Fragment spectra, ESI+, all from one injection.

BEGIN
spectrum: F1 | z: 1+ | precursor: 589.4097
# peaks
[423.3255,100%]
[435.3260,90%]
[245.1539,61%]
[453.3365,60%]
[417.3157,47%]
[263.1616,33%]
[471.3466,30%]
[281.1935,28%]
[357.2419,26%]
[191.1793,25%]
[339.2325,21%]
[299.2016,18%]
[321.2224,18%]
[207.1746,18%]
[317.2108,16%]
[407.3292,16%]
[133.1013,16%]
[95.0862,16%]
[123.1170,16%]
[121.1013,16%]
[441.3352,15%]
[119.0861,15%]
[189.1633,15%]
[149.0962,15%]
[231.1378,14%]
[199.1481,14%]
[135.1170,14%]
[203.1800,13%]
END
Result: Tentative composition C35H57O7+. Class: Prenol lipids. Retention time: 6.5 min.
Candidates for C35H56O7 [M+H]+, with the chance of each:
  CC=C(C)C(=O)OCC1(C)C(O)CCC2(C)C1CCC1(C)C2CC=C2C3CC(C)(C)C(O)C(O)C3(CO)C(O)CC21C 0.07
  CC=C(C)C(=O)OC1C(O)C(C)(C)CC2C3=CCC4C5(C)CCC(O)C(C)(C)C5CCC4(C)C3(C)C(O)C(O)C21CO 0.05
  not listed 0.88

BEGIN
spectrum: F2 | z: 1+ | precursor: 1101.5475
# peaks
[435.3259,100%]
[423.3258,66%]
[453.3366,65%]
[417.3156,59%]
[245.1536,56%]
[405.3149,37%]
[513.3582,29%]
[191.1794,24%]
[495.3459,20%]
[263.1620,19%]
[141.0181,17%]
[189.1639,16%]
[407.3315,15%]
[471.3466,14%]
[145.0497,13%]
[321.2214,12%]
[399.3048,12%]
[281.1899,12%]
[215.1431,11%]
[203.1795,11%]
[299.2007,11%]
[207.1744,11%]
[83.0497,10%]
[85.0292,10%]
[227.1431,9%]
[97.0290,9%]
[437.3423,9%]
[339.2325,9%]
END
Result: Tentatively CC=C(C)C(=O)OC1C(OC(C)=O)C2(CO)C(CC1(C)C)C1=CCC3C4(C)CCC(OC5OC(C(=O)O)C(O)C(OC6OCC(O)C(O)C6O)C5OC5OC(CO)C(O)C(O)C5O)C(C)(C)C4CCC3(C)C1(C)C(O)C2O or a related isomer (C54H84O23, [M+H]+). Class: Prenol lipids. Retention time: 6.6 min.
Candidates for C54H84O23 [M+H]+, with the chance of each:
  Escin IIa, CC=C(C)C(=O)OC1C(OC(C)=O)C2(CO)C(O)CC3(C)C(=CCC4C5(C)CCC(OC6OC(C(=O)O)C(OC7OC(CO)C(O)C(O)C7O)C(O)C6OC6OCC(O)C(O)C6O)C(C)(CO)C5CCC43C)C2CC1(C)C 0.21
  CC=C(C)C(=O)OC1C(OC(C)=O)C2(CO)C(CC1(C)C)C1=CCC3C4(C)CCC(OC5OC(C(=O)O)C(O)C(OC6OCC(O)C(O)C6O)C5OC5OC(CO)C(O)C(O)C5O)C(C)(C)C4CCC3(C)C1(C)C(O)C2O 0.16
  Aesculioside IIf, CC=C(C)C(=O)OC1C(OC(C)=O)C2(CO)C(CC1(C)C)C1=CCC3C4(C)CCC(OC5OC(C(=O)O)C(O)C(OC6OC(CO)C(O)C6O)C5OC5OC(CO)C(O)C(O)C5O)C(C)(C)C4CCC3(C)C1(C)C(O)C2O 0.10
  CC=C(C)C(=O)OC1C(OC(C)=O)C(C)(C)CC2C3=CCC4C5(C)CCC(OC6OC(C(=O)O)C(O)C(OC7OCC(O)C(O)C7O)C6OC6OC(CO)C(O)C(O)C6O)C(C)(C)C5CCC4(C)C3(C)C(O)C(O)C21CO 0.04
  Sodium aescinate, CC(=O)OC(C)C(C)C(=O)OCC12C3CC4(C)C(=CCC5C6(C)CCC(OC7OC(C(=O)O)C(OC8OC(CO)C(O)C(O)C8O)C(O)C7OC7OCC(O)C(O)C7O)C(C)(CO)C6CCC54C)C1CC(C)(C)C(O3)C2O 0.04
  not listed 0.45

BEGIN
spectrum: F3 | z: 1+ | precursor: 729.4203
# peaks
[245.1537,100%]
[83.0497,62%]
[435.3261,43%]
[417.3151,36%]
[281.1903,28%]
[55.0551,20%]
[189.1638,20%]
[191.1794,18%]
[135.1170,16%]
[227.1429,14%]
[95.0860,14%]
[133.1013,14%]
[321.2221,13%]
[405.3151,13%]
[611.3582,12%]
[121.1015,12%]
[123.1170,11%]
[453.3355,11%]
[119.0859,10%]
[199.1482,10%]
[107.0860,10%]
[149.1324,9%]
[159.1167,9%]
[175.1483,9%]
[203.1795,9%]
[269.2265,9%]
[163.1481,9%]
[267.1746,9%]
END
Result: Precursor loses C12H20O10 to 405.3151. Tentative composition C41H61O11+. Retention time: 6.6 min.

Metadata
Source: Eryngium yuccifolium
MS platform: Orbitrap Fusion
Sample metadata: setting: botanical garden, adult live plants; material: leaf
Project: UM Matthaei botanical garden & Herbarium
Keywords: Plant peptides
MassIVE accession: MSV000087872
